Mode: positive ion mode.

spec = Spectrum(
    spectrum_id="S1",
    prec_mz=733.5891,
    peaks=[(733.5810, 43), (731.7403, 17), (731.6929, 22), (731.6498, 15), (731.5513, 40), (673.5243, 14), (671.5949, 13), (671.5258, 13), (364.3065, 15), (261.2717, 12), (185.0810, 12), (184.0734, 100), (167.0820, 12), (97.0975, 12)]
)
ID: No confident match or formula. Elutes at 674 s.

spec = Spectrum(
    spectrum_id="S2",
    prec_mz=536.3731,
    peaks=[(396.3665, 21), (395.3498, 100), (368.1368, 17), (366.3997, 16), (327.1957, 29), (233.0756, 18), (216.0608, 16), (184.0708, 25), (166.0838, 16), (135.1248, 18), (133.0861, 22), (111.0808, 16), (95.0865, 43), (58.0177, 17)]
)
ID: Best ion formula, uncertain: C27H55NO7P+. A better scan would help confirm this. Elutes at 451 s.

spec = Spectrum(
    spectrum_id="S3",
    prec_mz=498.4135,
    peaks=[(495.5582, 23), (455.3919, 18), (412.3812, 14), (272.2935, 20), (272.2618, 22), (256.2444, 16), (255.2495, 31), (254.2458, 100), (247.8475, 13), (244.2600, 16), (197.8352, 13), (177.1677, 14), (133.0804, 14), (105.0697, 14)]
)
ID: By mass alone: 105.0697 C8H9+. Elutes at 557 s.

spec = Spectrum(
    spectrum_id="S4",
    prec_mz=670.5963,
    peaks=[(286.3097, 14, "C18H40NO+"), (285.2984, 11), (284.2940, 100, "C18H38NO+"), (283.2864, 3), (175.8237, 3), (173.1173, 4, "C9H17O3+"), (163.1101, 2), (155.1097, 6), (153.0908, 2), (127.1068, 3), (125.0938, 3), (98.1047, 2), (97.0953, 2), (95.0844, 3)]
)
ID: Best ion formula, uncertain: C40H80NO6+. Elutes at 556 s.

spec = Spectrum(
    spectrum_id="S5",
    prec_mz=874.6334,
    peaks=[(689.6436, 14, "C45H85O4+ loss of C6H4NO4P"), (539.3773, 12), (490.3090, 20, "C28H45NO4P+"), (489.3167, 100), (406.3171, 11), (405.2920, 10), (339.3111, 11), (270.2536, 14), (250.1779, 17), (236.1601, 10), (204.1165, 11), (184.0743, 76), (183.2194, 16), (165.0018, 11)]
)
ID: Best ion formula, uncertain: C51H89NO8P+. Elutes at 494 s.

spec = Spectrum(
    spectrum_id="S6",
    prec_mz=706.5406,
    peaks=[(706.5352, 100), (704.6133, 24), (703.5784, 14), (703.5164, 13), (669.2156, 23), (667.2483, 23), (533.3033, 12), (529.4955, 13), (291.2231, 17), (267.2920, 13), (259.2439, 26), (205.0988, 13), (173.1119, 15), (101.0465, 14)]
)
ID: Best ion formula, uncertain: C38H77NO8P+. A better scan would help confirm this. Elutes at 616 s.

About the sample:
Species named by the depositors: Pseudomonas aeruginosa group
Acquired on: maXis
Sample metadata: setting: pH 8; material: sputum culture in artificial CF medium; health: cystic fibrosis
Dataset: WinCF pH Experiments
Repository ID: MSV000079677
